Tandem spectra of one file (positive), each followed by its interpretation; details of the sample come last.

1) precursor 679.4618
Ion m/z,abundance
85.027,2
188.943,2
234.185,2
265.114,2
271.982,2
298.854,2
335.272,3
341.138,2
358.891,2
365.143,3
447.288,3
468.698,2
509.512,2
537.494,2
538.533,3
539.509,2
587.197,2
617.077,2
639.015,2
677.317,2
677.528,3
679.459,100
Best ion formula, uncertain: C33H68NaO12+. This ion alone may not settle the call. tR 308 s.

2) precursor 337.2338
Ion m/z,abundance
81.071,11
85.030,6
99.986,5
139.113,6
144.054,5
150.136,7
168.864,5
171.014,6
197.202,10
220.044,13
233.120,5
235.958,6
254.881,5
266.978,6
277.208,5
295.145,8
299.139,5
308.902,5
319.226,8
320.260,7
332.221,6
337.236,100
Best ion formula, uncertain: C18H34NaO4+. This ion alone may not settle the call. tR 309 s.

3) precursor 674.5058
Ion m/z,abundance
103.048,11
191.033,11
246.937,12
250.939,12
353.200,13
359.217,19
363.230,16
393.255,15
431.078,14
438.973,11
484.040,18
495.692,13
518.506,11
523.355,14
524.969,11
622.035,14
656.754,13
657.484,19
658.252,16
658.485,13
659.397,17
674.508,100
Best ion formula, uncertain: C33H72NO12+. This scan alone may not settle the call. tR 310 s.

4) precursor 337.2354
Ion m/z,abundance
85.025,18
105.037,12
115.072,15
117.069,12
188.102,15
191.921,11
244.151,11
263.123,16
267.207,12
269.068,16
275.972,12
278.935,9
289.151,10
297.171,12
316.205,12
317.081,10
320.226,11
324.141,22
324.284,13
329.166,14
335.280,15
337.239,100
Best ion formula, uncertain: C20H33O4+. This scan alone may not settle the call. tR 311 s.

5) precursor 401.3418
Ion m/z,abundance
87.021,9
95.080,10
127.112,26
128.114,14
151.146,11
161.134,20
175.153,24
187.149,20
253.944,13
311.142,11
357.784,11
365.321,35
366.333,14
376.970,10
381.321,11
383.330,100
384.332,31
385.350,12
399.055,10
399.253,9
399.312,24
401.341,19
Composition C27H45O2+; not identified further. tR 316 s.

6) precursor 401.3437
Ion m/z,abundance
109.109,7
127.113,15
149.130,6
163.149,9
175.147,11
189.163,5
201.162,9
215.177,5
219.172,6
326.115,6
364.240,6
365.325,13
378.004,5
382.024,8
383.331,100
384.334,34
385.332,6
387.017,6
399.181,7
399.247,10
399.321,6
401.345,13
Likely formula C27H44O2 ([M+H]+, ion C27H45O2+). tR 318 s.
Peak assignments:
- m/z 163.149 C12H19+
- m/z 189.163 C14H21+
- m/z 383.331 C27H43O+ (H2O lost)
- m/z 401.345 C27H45O2+ precursor
Candidates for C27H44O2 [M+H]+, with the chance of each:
- 46% alfacalcidol, C=C1C(=CC=C2CCCC3(C)C2CCC3C(C)CCCC(C)C)CC(O)CC1O
- 4% cholesta-5,7-dien-3beta,25-diol, CC(CCCC(C)(C)O)C1CCC2C3=CC=C4CC(O)CCC4(C)C3CCC21C
- 4% cholesta-5,7-dien-3beta,24S-diol, CC(C)C(O)CCC(C)C1CCC2C3=CC=C4CC(O)CCC4(C)C3CCC21C
- 46% other

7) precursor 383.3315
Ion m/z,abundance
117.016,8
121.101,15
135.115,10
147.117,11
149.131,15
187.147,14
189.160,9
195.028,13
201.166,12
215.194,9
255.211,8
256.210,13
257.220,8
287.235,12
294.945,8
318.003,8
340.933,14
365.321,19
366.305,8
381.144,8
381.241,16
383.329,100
Best ion formula, uncertain: C27H43O+. tR 318 s.

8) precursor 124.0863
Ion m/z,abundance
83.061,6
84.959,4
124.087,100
Best ion formula, uncertain: C6H10N3+. This scan alone may not settle the call. tR 319 s.
Peak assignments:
- m/z 83.061 C4H7N2+ (C2H3N lost)
- m/z 124.087 C6H10N3+ precursor

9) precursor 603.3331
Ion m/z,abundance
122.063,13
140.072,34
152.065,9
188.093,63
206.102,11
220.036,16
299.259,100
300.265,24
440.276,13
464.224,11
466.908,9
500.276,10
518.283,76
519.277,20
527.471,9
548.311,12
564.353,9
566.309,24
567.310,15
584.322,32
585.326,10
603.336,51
Neutral losses: 2 H2O to 567.310. By mass alone: 140.072 C7H10NO2+. tR 321 s.

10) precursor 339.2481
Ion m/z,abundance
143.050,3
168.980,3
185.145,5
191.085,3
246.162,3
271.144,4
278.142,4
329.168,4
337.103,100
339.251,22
Best ion formula, uncertain: C18H36NaO4+. This scan alone may not settle the call. Much of the strong signal is not assigned to this ion. tR 321 s.

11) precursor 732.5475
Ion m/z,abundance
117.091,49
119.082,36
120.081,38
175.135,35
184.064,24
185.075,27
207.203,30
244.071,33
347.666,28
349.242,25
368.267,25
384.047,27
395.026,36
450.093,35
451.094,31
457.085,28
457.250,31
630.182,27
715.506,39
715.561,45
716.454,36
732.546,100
Best ion formula, uncertain: C36H78NO13+. This scan alone may not settle the call. Much of the strong signal is not assigned to this ion. tR 324 s.

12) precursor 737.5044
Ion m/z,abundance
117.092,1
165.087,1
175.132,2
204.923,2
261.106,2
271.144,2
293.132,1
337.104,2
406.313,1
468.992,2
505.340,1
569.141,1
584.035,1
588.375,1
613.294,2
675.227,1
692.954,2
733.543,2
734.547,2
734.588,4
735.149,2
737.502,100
Composition C36H74NaO13+; not identified further. This ion alone may not settle the call. tR 325 s.

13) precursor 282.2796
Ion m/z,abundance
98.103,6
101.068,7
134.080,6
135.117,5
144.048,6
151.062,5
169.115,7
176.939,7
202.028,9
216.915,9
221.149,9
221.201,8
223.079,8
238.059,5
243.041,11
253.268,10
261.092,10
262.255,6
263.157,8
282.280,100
Best ion formula, uncertain: C18H36NO+. tR 326 s.

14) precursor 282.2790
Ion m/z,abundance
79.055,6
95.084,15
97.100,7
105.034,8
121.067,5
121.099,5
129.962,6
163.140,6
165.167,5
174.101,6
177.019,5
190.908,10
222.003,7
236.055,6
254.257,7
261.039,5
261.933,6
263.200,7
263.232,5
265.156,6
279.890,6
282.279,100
Best ion formula, uncertain: C18H36NO+. tR 327 s.

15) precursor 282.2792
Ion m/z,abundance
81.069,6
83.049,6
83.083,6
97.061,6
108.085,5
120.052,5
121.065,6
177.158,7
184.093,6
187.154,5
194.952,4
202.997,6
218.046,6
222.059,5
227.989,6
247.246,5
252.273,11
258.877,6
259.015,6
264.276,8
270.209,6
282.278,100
Composition C18H36NO+; not identified further. This scan alone may not settle the call. tR 328 s.

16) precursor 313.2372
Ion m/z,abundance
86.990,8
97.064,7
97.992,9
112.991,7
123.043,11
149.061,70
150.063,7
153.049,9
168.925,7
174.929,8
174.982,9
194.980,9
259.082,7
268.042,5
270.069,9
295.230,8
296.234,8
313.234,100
Ranked ion formulas (unconfirmed): C18H33O4+ 0.36. tR 331 s.

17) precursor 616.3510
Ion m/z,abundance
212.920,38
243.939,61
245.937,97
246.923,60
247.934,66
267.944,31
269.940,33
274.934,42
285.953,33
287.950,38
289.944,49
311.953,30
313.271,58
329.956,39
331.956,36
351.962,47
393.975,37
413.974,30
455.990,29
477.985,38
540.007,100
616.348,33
Best ion formula, uncertain: C27H55NO12P+. This scan alone may not settle the call. Much of the strong signal is not assigned to this ion. tR 332 s.

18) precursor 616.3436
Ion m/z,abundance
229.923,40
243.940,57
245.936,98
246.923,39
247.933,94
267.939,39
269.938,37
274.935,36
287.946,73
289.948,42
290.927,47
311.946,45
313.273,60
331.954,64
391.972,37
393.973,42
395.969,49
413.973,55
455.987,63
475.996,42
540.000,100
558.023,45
Best ion formula, uncertain: C27H55NO12P+. This scan alone may not settle the call. Much of the strong signal is not assigned to this ion. tR 333 s.

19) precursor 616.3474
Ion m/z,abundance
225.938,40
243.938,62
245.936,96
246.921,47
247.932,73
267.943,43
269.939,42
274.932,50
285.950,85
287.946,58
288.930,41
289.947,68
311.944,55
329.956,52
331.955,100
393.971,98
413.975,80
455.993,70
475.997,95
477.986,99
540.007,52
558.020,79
Composition C27H55NO12P+; not identified further. This scan alone may not settle the call. Much of the strong signal is not assigned to this ion. tR 335 s.

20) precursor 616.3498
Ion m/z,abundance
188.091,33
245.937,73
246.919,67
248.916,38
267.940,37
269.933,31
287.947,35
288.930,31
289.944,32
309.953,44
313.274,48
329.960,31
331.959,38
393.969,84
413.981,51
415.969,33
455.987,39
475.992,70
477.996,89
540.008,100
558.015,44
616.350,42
Best ion formula, uncertain: C27H55NO12P+. This scan alone may not settle the call. Much of the strong signal is not assigned to this ion. tR 336 s.

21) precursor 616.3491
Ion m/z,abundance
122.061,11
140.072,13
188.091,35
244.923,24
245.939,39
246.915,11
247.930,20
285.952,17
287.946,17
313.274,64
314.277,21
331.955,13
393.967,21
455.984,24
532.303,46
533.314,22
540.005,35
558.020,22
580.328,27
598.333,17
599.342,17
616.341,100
Likely formula C27H54NO12P ([M+H]+, ion C27H55NO12P+). tR 338 s.

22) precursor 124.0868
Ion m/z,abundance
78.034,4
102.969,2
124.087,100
Likely formula C6H9N3 ([M+H]+, ion C6H10N3+). This scan alone may not settle the call. tR 338 s.
Peak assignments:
- m/z 78.034 C5H4N+ (CH6N2 lost)
- m/z 124.087 C6H10N3+ precursor
Candidates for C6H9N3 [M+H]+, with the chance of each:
- 22% 3,3'-Iminobispropanenitrile, N#CCCNCCC#N
- 3% 1,2-dimethyl-6-methylidene-1,3,5-triazine, C=C1N=CN=C(C)N1C
- 75% other

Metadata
Organism: Homo sapiens
MS platform: impact
Clinical group: healthy
Time: day 24
Method: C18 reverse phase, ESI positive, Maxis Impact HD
Material: feces
Extract: ethanol-water (9:1)
Data set: Malawi Legume Study
Accession: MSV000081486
